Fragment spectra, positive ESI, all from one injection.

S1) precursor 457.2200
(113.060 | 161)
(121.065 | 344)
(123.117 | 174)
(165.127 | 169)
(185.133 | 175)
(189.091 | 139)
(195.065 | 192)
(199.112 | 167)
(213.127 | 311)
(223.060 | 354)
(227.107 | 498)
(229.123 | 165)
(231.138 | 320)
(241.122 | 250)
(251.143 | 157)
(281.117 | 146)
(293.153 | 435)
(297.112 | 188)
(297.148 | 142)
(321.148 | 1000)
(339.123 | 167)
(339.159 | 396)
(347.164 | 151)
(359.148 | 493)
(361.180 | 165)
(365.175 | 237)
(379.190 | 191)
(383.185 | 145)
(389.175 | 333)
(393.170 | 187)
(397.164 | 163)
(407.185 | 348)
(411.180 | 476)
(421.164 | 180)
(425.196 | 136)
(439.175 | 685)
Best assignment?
Probably not a sample metabolite as such: calcium adduct ion, CaC17H39NO10+. It comes off at 2437 s.

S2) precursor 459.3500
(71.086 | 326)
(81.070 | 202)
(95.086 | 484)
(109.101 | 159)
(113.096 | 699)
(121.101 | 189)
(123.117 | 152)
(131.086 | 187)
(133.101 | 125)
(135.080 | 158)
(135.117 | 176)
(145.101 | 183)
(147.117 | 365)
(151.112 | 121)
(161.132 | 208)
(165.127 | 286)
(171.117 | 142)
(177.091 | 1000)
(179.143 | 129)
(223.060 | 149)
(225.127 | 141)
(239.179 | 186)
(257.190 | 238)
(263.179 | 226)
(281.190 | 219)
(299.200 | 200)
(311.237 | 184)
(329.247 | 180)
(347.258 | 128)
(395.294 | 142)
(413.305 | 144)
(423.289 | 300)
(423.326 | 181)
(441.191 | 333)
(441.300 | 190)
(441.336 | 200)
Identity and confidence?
Fragments with one fitting formula: 171.117 C13H15+, 161.132 C12H17+, 147.117 C11H15+, 145.101 C11H13+, 135.117 C10H15+, 133.101 C10H13+, 131.086 C10H11+, 123.117 C9H15+, 121.101 C9H13+, 113.096 C7H13O+, 109.101 C8H13+, 95.086 C7H11+, 81.070 C6H9+, 71.086 C5H11+. It comes off at 2439 s.

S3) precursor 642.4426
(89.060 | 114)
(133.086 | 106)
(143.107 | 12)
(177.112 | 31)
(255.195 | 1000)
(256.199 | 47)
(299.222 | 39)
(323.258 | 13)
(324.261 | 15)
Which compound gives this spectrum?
Likely formula C31H60O12 ([M+NH4]+, ion C31H64NO12+). It comes off at 2445 s.
Fragment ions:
- 89.060 C4H9O2+
- 133.086 C6H13O3+
- 255.195 C15H27O3+

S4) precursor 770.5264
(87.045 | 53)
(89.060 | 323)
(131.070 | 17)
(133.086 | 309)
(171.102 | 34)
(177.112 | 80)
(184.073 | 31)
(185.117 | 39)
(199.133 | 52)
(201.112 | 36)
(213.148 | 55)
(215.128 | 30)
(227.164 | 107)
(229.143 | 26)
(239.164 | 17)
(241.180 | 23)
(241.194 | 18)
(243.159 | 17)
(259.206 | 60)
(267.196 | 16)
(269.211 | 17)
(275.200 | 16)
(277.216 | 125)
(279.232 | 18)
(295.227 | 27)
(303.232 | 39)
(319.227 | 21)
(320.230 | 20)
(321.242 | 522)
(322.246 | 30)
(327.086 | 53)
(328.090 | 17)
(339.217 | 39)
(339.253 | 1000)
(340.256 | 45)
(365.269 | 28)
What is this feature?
Likely formula C38H72O14 ([M+NH4]+, ion C38H76NO14+). It comes off at 2445 s.
Fragment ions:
- 87.045 C4H7O2+
- 89.060 C4H9O2+
- 133.086 C6H13O3+
- 177.112 C8H17O4+
- 199.133 C11H19O3+
- 213.148 C12H21O3+
- 227.164 C13H23O3+
- 259.206 C18H27O+
- 277.216 C18H29O2+
- 321.242 C20H33O3+
- 327.086 C18H15O6+
- 339.253 C20H35O4+

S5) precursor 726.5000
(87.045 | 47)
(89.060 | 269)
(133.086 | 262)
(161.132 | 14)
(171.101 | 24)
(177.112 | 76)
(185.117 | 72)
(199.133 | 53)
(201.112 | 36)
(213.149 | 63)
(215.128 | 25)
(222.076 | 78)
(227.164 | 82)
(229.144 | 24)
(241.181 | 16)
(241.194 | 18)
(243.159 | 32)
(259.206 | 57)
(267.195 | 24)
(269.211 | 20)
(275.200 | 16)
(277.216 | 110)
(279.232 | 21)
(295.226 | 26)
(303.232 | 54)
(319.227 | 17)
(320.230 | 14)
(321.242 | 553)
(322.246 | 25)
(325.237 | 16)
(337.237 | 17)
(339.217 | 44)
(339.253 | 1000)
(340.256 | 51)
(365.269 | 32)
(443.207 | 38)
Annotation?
Likely formula C36H68O13 ([M+NH4]+, ion C36H72NO13+). It comes off at 2446 s.
Fragment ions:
- 87.045 C4H7O2+
- 89.060 C4H9O2+
- 133.086 C6H13O3+
- 177.112 C8H17O4+
- 185.117 C10H17O3+
- 199.133 C11H19O3+
- 213.149 C12H21O3+
- 222.076 C11H12NO4+
- 227.164 C13H23O3+
- 259.206 C18H27O+
- 277.216 C18H29O2+
- 303.232 C20H31O2+
- 321.242 C20H33O3+
- 339.217 C19H31O5+
- 339.253 C20H35O4+

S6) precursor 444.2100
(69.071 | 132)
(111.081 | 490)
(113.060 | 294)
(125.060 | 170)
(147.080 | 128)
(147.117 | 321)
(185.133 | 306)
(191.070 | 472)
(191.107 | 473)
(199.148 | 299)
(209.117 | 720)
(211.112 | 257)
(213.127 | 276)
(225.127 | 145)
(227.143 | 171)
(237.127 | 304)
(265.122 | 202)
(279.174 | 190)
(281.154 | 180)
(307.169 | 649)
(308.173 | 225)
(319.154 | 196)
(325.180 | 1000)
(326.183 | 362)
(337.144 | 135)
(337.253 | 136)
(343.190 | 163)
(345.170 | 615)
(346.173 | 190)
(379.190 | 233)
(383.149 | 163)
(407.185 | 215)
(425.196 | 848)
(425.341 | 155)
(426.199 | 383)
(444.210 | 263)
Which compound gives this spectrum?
Composition C25H31O7+; not identified further. The selected precursor is its M+1 isotope peak. It comes off at 2449 s.

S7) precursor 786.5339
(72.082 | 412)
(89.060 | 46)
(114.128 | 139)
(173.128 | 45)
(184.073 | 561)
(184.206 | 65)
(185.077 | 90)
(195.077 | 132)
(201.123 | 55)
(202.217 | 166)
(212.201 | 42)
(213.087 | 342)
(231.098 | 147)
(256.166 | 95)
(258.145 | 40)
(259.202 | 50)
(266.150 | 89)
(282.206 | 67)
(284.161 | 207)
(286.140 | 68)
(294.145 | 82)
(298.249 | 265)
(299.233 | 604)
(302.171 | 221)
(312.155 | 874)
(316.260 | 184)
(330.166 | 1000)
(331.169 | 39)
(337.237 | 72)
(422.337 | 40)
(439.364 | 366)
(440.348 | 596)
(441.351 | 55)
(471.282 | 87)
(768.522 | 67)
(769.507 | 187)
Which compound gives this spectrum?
Precursor loses NH3 to 769.507. Fragments with one fitting formula: 114.128 C7H16N+, 72.082 C4H10N+. It comes off at 2450 s.

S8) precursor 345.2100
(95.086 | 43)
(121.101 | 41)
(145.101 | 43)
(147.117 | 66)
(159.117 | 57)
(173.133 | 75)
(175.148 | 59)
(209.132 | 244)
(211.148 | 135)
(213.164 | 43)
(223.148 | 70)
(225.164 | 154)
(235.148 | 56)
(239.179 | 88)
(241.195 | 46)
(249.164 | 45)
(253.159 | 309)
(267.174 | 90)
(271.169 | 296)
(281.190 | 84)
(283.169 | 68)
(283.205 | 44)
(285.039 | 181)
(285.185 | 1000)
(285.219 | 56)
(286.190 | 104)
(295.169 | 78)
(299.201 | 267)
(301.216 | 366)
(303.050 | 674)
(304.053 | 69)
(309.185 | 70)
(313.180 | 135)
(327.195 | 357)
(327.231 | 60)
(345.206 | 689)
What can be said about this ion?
Fragments with one fitting formula: 173.133 C13H17+, 159.117 C12H15+, 147.117 C11H15+. It comes off at 2452 s.

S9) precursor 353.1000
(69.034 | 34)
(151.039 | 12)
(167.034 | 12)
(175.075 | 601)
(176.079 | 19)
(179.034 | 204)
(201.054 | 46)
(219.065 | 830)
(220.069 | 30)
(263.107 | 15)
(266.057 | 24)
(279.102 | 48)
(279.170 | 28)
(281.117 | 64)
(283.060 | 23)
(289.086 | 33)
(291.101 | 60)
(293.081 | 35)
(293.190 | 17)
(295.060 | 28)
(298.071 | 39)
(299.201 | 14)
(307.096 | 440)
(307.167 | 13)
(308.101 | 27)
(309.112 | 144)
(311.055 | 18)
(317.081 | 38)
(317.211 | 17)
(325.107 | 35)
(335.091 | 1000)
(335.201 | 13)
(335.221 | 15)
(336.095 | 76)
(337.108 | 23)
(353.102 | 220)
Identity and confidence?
Precursor loses H2O to 335.091, CO2 to 309.112, CH2O2 to 307.096. Ranked ion formulas (unconfirmed): C18H18NaO6+ (score 0.50, explains 83%). Top candidate: [M+Na]+ of C18H18O6. Assuming C18H18NaO6+: main product ions: 335.091 C18H16NaO5+, 309.112 C17H18NaO4+, 307.096 C17H16NaO4+, 291.101 C17H16NaO3+, 279.102 C18H15O3+, 219.065 C12H11O4+, 201.054 C12H9O3+, 179.034 C9H7O4+, 175.075 C11H11O2+. It comes off at 2455 s.

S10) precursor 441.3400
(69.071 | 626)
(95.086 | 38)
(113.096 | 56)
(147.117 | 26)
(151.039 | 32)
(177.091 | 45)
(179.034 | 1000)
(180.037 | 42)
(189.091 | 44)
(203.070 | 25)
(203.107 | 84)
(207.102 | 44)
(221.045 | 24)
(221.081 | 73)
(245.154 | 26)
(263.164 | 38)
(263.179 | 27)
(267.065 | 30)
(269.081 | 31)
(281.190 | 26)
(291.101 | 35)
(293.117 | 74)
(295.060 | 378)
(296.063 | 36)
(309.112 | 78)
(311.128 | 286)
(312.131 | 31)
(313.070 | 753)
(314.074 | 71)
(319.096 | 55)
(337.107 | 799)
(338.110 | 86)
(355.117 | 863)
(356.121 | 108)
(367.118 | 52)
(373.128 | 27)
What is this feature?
Fragments with one fitting formula: 113.096 C7H13O+, 69.071 C5H9+. It comes off at 2456 s.

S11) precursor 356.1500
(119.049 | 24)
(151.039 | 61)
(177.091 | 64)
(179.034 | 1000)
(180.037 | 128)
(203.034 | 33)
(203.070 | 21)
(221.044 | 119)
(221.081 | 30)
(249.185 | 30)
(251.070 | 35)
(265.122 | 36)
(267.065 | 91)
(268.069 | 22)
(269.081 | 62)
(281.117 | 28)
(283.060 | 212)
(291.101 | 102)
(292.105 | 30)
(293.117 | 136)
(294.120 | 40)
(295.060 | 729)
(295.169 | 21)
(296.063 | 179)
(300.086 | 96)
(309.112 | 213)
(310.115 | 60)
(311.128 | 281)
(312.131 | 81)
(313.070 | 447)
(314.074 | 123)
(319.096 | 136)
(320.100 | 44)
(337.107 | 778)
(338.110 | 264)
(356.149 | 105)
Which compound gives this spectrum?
Best ion formula, uncertain: C20H22NO5+. Much of the strong signal is not assigned to this ion. It comes off at 2456 s.

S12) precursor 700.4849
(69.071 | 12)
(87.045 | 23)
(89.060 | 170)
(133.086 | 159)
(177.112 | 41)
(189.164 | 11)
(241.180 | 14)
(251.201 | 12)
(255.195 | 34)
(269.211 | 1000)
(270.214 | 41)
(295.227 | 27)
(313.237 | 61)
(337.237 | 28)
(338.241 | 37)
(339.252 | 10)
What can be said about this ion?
Best ion formula, uncertain: C34H70NO13+. It comes off at 2457 s.
Fragment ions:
- 89.060 C4H9O2+
- 133.086 C6H13O3+
- 177.112 C8H17O4+
- 269.211 C16H29O3+
- 313.237 C18H33O4+

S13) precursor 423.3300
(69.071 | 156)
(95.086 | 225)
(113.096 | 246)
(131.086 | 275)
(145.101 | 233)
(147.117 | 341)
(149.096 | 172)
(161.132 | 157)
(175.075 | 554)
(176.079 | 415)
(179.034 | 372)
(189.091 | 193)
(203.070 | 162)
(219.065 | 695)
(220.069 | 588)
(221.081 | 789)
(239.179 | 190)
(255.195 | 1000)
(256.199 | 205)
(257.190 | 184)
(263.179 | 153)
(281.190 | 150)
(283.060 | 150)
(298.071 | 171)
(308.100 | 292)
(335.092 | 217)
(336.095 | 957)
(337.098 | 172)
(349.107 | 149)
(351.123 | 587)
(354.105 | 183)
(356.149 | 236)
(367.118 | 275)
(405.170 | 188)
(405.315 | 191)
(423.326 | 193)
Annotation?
Fragments with one fitting formula: 161.132 C12H17+, 147.117 C11H15+, 145.101 C11H13+, 131.086 C10H11+, 113.096 C7H13O+, 95.086 C7H11+, 69.071 C5H9+. It comes off at 2458 s.

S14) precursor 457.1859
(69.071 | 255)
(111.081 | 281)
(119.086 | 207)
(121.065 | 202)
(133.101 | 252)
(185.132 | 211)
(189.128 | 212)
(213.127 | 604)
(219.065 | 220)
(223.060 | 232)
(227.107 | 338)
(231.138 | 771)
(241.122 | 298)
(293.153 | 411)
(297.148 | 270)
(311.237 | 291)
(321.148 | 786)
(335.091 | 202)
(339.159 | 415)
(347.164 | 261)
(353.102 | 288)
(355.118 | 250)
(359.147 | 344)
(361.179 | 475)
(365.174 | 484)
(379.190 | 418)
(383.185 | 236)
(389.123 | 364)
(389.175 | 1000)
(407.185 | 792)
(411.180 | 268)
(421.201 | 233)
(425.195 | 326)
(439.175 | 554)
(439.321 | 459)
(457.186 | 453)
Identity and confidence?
Composition C25H29O8+; not identified further. It comes off at 2459 s.
Fragment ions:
- 69.071 C5H9+
- 111.081 C7H11O+
- 119.086 C9H11+
- 121.065 C8H9O+
- 133.101 C10H13+
- 185.132 C14H17+
- 189.128 C13H17O+
- 213.127 C15H17O+
- 219.065 C12H11O4+
- 223.060 C11H11O5+
- 227.107 C15H15O2+
- 231.138 C15H19O2+
- 241.122 C16H17O2+
- 293.153 C20H21O2+
- 297.148 C19H21O3+
- 321.148 C21H21O3+
- 339.159 C21H23O4+
- 347.164 C23H23O3+
- 353.102 C20H17O6+
- 355.118 C20H19O6+
- 361.179 C24H25O3+
- 365.174 C23H25O4+
- 379.190 C24H27O4+
- 383.185 C23H27O5+
- 389.123 C20H21O8+
- 411.180 C24H27O6+
- 439.175 C25H27O7+
- 457.186 precursor

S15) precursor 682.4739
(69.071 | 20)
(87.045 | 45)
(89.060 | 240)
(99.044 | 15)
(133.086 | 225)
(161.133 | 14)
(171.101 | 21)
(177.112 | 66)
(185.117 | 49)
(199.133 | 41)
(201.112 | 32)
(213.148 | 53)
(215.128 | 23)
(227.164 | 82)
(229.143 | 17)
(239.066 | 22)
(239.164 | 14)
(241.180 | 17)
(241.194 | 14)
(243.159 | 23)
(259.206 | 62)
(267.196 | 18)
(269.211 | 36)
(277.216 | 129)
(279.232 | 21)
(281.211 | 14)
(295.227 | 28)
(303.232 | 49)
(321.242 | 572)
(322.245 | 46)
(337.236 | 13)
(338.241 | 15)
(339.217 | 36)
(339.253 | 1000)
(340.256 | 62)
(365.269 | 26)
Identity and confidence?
Likely formula C34H64O12 ([M+NH4]+, ion C34H68NO12+). It comes off at 2459 s.
Fragment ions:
- 87.045 C4H7O2+
- 89.060 C4H9O2+
- 133.086 C6H13O3+
- 177.112 C8H17O4+
- 185.117 C10H17O3+
- 199.133 C11H19O3+
- 213.148 C12H21O3+
- 227.164 C13H23O3+
- 259.206 C18H27O+
- 277.216 C18H29O2+
- 303.232 C20H31O2+
- 321.242 C20H33O3+
- 339.253 C20H35O4+

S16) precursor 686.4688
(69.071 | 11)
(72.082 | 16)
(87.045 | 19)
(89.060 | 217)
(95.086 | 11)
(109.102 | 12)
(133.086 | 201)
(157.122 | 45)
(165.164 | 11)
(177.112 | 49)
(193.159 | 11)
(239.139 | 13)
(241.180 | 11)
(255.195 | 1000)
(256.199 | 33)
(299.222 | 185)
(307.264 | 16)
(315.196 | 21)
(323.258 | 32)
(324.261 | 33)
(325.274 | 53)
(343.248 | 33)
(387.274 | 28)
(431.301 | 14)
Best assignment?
Likely formula C33H64O13 ([M+NH4]+, ion C33H68NO13+). It comes off at 2460 s.
Chance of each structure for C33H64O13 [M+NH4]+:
- CC(=O)CCCCCCCCCCC(=O)OCCOCCOCCOCCOCCOCCOCCOCCOCCOCCO (in silico): 13%
- something else: 87%
Fragment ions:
- 89.060 C4H9O2+
- 133.086 C6H13O3+
- 157.122 C9H17O2+
- 177.112 C8H17O4+
- 255.195 C15H27O3+
- 299.222 C17H31O4+
- 325.274 C20H37O3+

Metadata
Source: Aspergillus nidulans
Acquired on: Q Exactive
Preparation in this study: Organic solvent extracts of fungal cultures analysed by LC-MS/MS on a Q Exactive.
Strain: FGSC A4
Extract: organic solvent extract
Genotype: wild type
Dataset: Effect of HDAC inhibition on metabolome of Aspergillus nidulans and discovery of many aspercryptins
Keywords: HDAC inhibition, natural products, Secondary Metabolites, aspercryptin, fellutamide
Accession: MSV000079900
